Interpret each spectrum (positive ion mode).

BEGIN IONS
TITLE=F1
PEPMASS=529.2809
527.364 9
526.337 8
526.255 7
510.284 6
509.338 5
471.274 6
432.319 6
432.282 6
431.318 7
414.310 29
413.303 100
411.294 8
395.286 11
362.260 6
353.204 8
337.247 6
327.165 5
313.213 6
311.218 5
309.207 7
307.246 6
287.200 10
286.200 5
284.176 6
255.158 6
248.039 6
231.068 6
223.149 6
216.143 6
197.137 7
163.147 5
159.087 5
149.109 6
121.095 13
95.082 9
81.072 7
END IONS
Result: Peaks explained: 413.303 C24H45O3S+, 287.200 C19H27O2+, 231.068 C10H15O4S+. Tentative composition C27H45O8S+. Likely class: Steroids and steroid derivatives. Elutes at 5.7 min.

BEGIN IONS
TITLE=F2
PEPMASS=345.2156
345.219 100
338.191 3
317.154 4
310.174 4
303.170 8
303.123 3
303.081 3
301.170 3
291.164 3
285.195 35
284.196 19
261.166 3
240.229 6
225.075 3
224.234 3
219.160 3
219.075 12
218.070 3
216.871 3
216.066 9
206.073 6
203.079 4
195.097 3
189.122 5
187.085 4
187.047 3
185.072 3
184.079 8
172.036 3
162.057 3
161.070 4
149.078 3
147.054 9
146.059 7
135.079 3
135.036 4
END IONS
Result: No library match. No formula scored well. Losses from the precursor: C3H6 to 303.170, C2H4O2 to 285.195. Elutes at 5.8 min.

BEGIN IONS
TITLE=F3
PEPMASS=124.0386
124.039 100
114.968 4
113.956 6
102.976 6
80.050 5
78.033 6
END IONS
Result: Fragment formulas: 80.050 C5H6N+, 78.033 C5H4N+. Composition C6H6NO2+; not identified further. Elutes at 5.9 min.

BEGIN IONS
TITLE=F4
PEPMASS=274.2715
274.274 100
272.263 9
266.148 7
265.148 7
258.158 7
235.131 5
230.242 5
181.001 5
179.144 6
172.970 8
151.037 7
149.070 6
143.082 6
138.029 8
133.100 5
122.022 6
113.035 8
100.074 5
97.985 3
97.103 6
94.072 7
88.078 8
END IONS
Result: Tentative composition C16H36NO2+. This scan alone may not settle the call. Elutes at 5.8 min.

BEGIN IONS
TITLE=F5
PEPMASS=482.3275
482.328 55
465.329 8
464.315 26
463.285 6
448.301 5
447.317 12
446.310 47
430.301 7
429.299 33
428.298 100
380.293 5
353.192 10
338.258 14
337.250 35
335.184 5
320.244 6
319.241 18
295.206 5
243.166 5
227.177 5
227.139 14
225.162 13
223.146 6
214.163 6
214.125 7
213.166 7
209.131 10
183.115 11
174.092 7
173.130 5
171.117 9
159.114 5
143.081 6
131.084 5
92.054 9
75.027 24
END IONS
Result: Fragments: 446.310 C27H44NO2S+, 428.298 C27H42NOS+, 337.250 C24H33O+. [M+H]+ of C27H47NO4S; a weak lead is CSCCNC(=O)CCC(C)C1CCC2C3C(O)CC4CC(O)CCC4(C)C3CC(O)C12C or something close to it. Likely class: Steroids and steroid derivatives. Elutes at 5.8 min.
Structure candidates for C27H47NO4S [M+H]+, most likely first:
- CSCCNC(=O)CCC(C)C1CCC2C3C(O)CC4CC(O)CCC4(C)C3CC(O)C12C: 41%
- CSCCNC(=O)CCC(C)C1CCC2C3C(O)C(O)C4CC(O)CCC4(C)C3CCC12C: 12%
- other: 47%

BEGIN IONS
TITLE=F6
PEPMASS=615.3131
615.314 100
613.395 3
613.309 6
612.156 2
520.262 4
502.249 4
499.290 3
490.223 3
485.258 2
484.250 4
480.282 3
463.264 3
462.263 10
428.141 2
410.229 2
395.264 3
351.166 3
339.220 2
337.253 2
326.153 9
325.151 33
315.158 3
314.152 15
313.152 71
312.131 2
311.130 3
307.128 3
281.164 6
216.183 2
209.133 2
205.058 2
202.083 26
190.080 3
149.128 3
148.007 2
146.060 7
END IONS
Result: Main product ions: 281.164 C18H21N2O+, 146.060 C9H8NO+. Tentative composition C33H44N4NaO6+. Likely class: Tetrapyrroles and derivatives. Elutes at 5.7 min.
Structure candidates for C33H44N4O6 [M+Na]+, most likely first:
- Urobilinogen, CCC1=C(C)C(Cc2[nH]c(Cc3[nH]c(CC4NC(=O)C(C)=C4CC)c(C)c3CCC(=O)O)c(CCC(=O)O)c2C)NC1=O: 47%
- CCC1=C(C)C(Cc2[nH]c(Cc3[nH]c(CC4NC(=O)C(CC)=C4C)c(C)c3CCC(=O)O)c(CCC(=O)O)c2C)NC1=O: 4%
- other: 49%

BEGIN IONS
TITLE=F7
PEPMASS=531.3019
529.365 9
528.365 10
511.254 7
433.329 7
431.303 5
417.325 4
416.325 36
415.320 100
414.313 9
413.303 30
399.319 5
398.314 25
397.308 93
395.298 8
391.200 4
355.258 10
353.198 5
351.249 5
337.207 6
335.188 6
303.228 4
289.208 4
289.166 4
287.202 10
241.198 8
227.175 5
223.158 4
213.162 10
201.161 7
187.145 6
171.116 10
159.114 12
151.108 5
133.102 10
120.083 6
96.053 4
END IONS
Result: Peaks explained: 433.329 C27H45O4+, 415.320 C24H47O3S+, 241.198 C15H29S+, 213.162 C16H21+, 201.161 C15H21+, 171.116 C13H15+. Composition C27H47O8S+; not identified further. Some main peaks are unassigned, so the spectrum may be mixed. Elutes at 5.7 min.

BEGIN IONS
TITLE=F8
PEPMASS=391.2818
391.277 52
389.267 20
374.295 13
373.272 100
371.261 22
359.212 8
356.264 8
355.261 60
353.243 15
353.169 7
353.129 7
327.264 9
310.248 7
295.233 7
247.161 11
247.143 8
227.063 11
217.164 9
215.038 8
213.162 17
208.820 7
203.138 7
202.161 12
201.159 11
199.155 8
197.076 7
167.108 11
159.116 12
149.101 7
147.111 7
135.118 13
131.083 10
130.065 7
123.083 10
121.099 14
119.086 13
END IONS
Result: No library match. Tentative formulas, best first: C22H40NaO4+, score 0.09. Losses from the precursor: H2O to 373.272, 2 H2O to 355.261. Fragments with one fitting formula: 130.065 C9H8N+, 119.086 C9H11+. Elutes at 5.9 min.

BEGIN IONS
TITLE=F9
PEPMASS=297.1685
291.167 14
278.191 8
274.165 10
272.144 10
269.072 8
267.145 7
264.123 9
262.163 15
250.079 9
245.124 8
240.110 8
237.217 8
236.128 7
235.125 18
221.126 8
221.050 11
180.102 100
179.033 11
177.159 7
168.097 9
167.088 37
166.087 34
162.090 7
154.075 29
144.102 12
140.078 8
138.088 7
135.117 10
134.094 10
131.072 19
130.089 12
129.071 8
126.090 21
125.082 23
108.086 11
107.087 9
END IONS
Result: Tentative composition C16H25O5+. This spectrum alone may not be enough to confirm it. Some main peaks are unassigned, so the spectrum may be mixed. Elutes at 5.8 min.

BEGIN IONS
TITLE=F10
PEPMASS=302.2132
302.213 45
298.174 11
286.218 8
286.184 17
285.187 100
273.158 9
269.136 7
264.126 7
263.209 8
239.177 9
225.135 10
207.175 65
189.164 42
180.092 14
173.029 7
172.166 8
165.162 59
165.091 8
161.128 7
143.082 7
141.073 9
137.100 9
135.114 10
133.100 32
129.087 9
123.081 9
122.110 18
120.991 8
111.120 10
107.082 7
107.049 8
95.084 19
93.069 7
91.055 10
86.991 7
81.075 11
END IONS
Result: Tentative composition C19H28NO2+. This scan alone may not settle the call. Elutes at 5.9 min.

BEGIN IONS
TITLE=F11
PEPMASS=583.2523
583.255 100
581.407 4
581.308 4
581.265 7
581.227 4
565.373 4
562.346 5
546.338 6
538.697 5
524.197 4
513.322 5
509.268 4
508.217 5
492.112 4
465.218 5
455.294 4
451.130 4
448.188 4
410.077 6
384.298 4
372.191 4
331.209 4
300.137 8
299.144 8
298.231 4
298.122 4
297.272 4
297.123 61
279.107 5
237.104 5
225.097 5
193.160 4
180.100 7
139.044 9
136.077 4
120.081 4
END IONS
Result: Fragment formulas: 410.077 C23H12N3O5+, 300.137 C21H18NO+, 299.144 C22H19O+, 297.123 C17H17N2O3+. Ion C33H35N4O6+, likely [M+H]+ of C33H34N4O6; structure open. Elutes at 5.7 min.

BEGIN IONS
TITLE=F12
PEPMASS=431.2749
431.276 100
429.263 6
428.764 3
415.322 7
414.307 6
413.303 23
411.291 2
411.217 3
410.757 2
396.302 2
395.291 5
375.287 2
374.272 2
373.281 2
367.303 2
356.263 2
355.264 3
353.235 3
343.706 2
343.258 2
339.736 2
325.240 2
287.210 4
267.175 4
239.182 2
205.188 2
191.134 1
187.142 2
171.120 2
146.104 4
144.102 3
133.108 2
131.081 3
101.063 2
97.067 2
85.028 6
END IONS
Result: Composition C24H40NaO5+; not identified further. This scan alone may not settle the call. Elutes at 5.6 min.

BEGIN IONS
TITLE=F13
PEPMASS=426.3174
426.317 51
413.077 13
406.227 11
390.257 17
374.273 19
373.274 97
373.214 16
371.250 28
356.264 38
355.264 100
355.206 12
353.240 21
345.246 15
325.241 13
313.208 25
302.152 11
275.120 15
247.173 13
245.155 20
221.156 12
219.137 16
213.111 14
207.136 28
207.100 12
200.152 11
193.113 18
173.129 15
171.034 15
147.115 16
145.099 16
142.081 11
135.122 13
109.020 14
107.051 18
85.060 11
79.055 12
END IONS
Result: Peaks explained: 373.274 C24H37O3+, 355.264 C24H35O2+. [M+NH4]+ of C24H40O5; a weak lead is cholic acid, CC(CCC(=O)O)C1CCC2C3C(O)CC4CC(O)CCC4(C)C3CC(O)C12C or something close to it. Elutes at 5.7 min.

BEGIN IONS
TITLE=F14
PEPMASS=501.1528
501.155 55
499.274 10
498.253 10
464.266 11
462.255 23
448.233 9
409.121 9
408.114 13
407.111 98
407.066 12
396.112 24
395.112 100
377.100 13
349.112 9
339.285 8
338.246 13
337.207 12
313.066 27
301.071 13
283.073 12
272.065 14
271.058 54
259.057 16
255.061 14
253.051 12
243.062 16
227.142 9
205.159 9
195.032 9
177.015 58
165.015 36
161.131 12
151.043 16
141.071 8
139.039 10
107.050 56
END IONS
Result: Peaks explained: 407.111 C23H19O7+, 395.112 C22H19O7+, 107.050 C7H7O+. Tentative composition C29H25O8+. Elutes at 5.9 min.

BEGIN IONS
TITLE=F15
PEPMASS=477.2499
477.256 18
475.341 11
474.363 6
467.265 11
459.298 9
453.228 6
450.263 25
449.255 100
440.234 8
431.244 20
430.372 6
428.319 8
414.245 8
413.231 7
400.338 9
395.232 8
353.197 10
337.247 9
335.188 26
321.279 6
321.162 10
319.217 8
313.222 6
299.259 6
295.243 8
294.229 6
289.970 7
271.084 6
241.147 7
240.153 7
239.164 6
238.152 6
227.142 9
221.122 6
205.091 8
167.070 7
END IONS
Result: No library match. No formula scored well. Losses from the precursor: CO to 449.255, CH2O2 to 431.244. Elutes at 5.8 min.

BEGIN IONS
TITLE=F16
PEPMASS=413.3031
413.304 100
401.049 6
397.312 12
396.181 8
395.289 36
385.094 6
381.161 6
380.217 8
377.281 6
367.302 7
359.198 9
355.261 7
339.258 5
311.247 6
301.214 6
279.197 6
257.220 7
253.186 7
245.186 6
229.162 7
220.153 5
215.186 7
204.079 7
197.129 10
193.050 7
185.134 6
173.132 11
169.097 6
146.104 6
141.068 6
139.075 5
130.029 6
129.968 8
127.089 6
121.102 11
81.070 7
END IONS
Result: Assigned ions: 395.289 C27H39O2+, 173.132 C13H17+, 81.070 C6H9+. Composition C27H41O3+; not identified further. Elutes at 5.6 min.

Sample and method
Source: Mus musculus
Mass spectrometer: maXis
Preparation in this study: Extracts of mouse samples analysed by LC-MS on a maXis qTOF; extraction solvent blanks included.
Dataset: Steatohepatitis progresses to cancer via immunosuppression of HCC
Tags: HCC, NAFLD, NASH
Repository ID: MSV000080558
